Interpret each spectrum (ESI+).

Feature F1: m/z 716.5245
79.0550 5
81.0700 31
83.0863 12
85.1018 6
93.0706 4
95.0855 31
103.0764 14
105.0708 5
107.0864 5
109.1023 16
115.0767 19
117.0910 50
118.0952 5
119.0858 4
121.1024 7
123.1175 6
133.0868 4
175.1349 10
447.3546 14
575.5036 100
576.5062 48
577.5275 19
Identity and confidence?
The ion is C36H75O13+. What was isolated is the M+1 isotope of that ion. Retention time: 4.9 min.

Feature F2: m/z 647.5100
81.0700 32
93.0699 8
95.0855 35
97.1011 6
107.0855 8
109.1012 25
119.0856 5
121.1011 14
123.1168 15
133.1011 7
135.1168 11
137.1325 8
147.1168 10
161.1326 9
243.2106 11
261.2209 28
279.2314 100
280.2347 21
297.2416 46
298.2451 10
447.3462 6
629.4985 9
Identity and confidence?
Ion formula probably C36H71O9+. This ion alone may not settle the call. Retention time: 4.9 min.
Assigned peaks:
81.0700 C6H9+
93.0699 C7H9+
95.0855 C7H11+
97.1011 C7H13+
107.0855 C8H11+
109.1012 C8H13+
119.0856 C9H11+
121.1011 C9H13+
123.1168 C9H15+
133.1011 C10H13+
135.1168 C10H15+
137.1325 C10H17+
147.1168 C11H15+
161.1326 C12H17+
243.2106 C18H27+
261.2209 C18H29O+
279.2314 C18H31O2+
297.2416 C18H33O3+
629.4985 C36H69O8+ loss of H2O

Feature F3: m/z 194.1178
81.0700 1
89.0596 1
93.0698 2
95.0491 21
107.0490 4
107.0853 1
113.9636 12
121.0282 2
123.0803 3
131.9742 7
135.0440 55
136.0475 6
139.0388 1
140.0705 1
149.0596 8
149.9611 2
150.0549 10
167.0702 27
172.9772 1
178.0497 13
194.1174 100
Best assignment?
C11H16NO2+; most likely C11H15NO2 as [M+H]+. No structure assigned. Retention time: 5.0 min.
Assigned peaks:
95.0491 C6H7O+ loss of C5H9NO
107.0490 C7H7O+ loss of C4H9NO
123.0803 C8H11O+ loss of C3H5NO
135.0440 C8H7O2+ loss of C3H9N
149.0596 C9H9O2+ loss of C2H7N
150.0549 C8H8NO2+ loss of C3H8
194.1174 C11H16NO2+ precursor

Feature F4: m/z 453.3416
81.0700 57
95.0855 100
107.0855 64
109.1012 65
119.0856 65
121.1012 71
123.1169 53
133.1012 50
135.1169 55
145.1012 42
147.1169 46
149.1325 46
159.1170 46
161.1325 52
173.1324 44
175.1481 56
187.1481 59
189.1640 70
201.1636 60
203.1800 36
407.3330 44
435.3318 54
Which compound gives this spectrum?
Tentative formulas, best first: C23H49O8+ 0.71; C27H49O3S+ 0.17. The first would be C23H48O8 as [M+H]+. Assuming C23H49O8+: peaks explained: 435.3318 C23H47O7+, 203.1800 C15H23+, 201.1636 C15H21+, 189.1640 C14H21+, 187.1481 C14H19+, 175.1481 C13H19+, 173.1324 C13H17+, 161.1325 C12H17+, 159.1170 C12H15+, 149.1325 C11H17+, 147.1169 C11H15+, 145.1012 C11H13+, 135.1169 C10H15+, 133.1012 C10H13+, 123.1169 C9H15+, 121.1012 C9H13+, 119.0856 C9H11+, 109.1012 C8H13+, 107.0855 C8H11+, 95.0855 C7H11+, 81.0700 C6H9+. Losses from the precursor: H2O to 435.3318. Retention time: 5.1 min.

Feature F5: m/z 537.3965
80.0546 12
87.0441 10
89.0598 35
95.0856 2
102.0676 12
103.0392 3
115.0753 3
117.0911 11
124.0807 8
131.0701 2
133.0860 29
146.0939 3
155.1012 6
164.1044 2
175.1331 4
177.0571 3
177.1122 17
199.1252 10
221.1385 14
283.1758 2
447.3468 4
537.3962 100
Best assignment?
Ion formula probably C35H53O4+. A better scan would help confirm this. Retention time: 5.2 min.
Assigned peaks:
87.0441 C4H7O2+
95.0856 C7H11+
103.0392 C4H7O3+
115.0753 C6H11O2+
117.0911 C6H13O2+
131.0701 C6H11O3+
175.1331 C9H19O3+
447.3468 C28H47O4+ loss of C7H6
537.3962 C35H53O4+ precursor

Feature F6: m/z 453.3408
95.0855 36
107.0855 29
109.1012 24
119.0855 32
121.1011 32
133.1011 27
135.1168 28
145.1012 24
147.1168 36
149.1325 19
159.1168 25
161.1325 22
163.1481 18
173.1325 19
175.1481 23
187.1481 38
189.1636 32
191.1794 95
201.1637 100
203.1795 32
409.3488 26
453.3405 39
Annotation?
Tentative formulas, best first: C23H49O8+ 0.63; C27H49O3S+ 0.30. The first would be C23H48O8 as [M+H]+. Assuming C23H49O8+: fragment formulas: 203.1795 C15H23+, 201.1637 C15H21+, 191.1794 C14H23+, 189.1636 C14H21+, 187.1481 C14H19+, 175.1481 C13H19+, 173.1325 C13H17+, 163.1481 C12H19+, 161.1325 C12H17+, 159.1168 C12H15+, 149.1325 C11H17+, 147.1168 C11H15+, 145.1012 C11H13+, 135.1168 C10H15+, 133.1011 C10H13+, 121.1011 C9H13+, 119.0855 C9H11+, 109.1012 C8H13+, 107.0855 C8H11+, 95.0855 C7H11+. Losses from the precursor: CO2 to 409.3488. Retention time: 5.2 min.

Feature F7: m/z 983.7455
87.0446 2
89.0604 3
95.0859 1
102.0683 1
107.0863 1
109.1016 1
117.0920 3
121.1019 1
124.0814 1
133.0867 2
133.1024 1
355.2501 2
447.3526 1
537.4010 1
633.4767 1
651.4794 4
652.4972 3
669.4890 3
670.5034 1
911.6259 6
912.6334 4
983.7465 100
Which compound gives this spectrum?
Low-mass fragments fit 133.0867 C6H13O3+, 121.1019 C9H13+, 117.0920 C6H13O2+, 109.1016 C8H13+, 107.0863 C8H11+, 95.0859 C7H11+, 89.0604 C4H9O2+, 87.0446 C4H7O2+. Often a marker: 133.0867 (polyethylene glycol unit), 89.0604 (polyethylene glycol unit); isomers are possible. Retention time: 5.4 min.

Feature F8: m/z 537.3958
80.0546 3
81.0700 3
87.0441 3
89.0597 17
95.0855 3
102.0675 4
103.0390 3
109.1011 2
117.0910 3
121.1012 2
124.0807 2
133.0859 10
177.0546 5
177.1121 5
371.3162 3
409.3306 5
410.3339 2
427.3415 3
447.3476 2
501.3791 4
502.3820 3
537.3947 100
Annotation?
Ion formula probably C30H58NaO4S+. A better scan would help confirm this. Retention time: 5.4 min.
Assigned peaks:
81.0700 C6H9+
87.0441 C4H7O2+
95.0855 C7H11+
103.0390 C4H7O3+
109.1011 C8H13+
117.0910 C6H13O2+
121.1012 C9H13+
371.3162 C22H43O4+
427.3415 C29H47S+
447.3476 C25H51O4S+ loss of C5H7Na
537.3947 C30H58NaO4S+ precursor

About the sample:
Source: Zea mays with Bacillus subtilis
Acquired on: Q-Exactive
Study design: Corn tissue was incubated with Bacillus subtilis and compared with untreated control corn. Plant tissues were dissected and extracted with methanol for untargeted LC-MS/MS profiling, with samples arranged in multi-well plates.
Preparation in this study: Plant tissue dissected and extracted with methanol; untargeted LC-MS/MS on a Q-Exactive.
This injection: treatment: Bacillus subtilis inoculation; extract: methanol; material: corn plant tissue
Data set: Corn-Bacillus Interaction V
